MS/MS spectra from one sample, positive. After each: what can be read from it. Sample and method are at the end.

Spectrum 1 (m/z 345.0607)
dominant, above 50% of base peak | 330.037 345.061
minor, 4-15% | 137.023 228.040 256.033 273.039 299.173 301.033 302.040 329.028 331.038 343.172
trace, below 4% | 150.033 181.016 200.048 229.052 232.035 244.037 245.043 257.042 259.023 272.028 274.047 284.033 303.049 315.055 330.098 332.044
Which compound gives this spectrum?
Ion C17H13O8+, likely [M+H]+ of C17H12O8; structure open. This scan alone may not settle the call. Confidence 0.90. Observed at 4.9 min.
Peaks:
137.023 C7H5O3+
245.043 C13H9O5+
273.039 C14H9O6+ loss of C3H4O2
329.028 C16H9O8+ loss of CH4
330.037 C16H10O8+•
345.061 C17H13O8+ (precursor)

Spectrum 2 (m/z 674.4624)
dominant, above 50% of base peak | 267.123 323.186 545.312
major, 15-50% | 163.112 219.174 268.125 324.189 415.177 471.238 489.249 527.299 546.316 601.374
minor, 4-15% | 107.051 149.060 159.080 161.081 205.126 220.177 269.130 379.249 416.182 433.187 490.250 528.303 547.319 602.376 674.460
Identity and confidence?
[M+NH4]+ of C39H60O8, probably CC(C)(C)c1cc(CCC(=O)OCC(CO)(CO)COC(=O)CCc2cc(C(C)(C)C)c(O)c(C(C)(C)C)c2)cc(C(C)(C)C)c1O. Confidence 0.72. Observed at 9.6 min.
Possible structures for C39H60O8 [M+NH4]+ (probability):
CC(C)(C)c1cc(CCC(=O)OCC(CO)(CO)COC(=O)CCc2cc(C(C)(C)C)c(O)c(C(C)(C)C)c2)cc(C(C)(C)C)c1O, p=0.72
other, p=0.28
Peaks:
149.060 C9H9O2+
159.080 C11H11O+
161.081 C7H13O4+
163.112 C11H15O+
219.174 C15H23O+
267.123 C14H19O5+
323.186 C18H27O5+
379.249 C22H35O5+
433.187 C23H29O8+
489.249 C27H37O8+
545.312 C31H45O8+
601.374 C35H53O8+ loss of C4H11N
674.460 C39H64NO8+ (precursor)

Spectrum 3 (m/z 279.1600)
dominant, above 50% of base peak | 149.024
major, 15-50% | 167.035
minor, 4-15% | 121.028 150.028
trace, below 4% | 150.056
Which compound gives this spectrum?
Ion C16H23O4+, likely [M+H]+ of C16H22O4; structure open. Confidence 0.77. Observed at 11.1 min.
Possible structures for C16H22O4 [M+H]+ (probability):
Diisobutyl phthalate, CC(C)COC(=O)c1ccccc1C(=O)OCC(C)C, p=0.32
di-sec-butyl phthalate, CCC(C)OC(=O)c1ccccc1C(=O)OC(C)CC, p=0.08
MEHP, CCCCC(CC)COC(=O)c1ccccc1C(=O)O, p=0.04
Octyl hydrogen phthalate, CCCCCCCCOC(=O)c1ccccc1C(=O)O, p=0.04
Butyl isobutyl phthalate, CCCCOC(=O)c1ccccc1C(=O)OCC(C)C, p=0.04
other, p=0.48
Peaks:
121.028 C7H5O2+
149.024 C8H5O3+
167.035 C8H7O4+

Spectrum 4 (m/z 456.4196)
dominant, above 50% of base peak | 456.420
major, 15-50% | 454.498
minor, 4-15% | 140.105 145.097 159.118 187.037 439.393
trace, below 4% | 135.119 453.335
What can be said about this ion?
Losses from the precursor: NH3 to 439.393. Small ions: 145.097 C6H13N2O2+. Formula: undetermined. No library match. Observed at 12.4 min.

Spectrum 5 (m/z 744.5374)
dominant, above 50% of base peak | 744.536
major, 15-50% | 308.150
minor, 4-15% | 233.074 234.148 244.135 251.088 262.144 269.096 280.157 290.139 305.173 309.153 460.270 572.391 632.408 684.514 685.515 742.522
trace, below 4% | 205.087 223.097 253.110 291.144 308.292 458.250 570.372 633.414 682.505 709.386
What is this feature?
Losses from the precursor: C2H4O2 to 684.514. Formula: undetermined. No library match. Observed at 12.7 min.

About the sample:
Organism: Homo sapiens
MS platform: maXis
Study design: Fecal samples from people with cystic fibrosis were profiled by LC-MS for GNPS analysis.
Sample: material: feces; clinical group: cystic fibrosis
Study: CF Fecal study
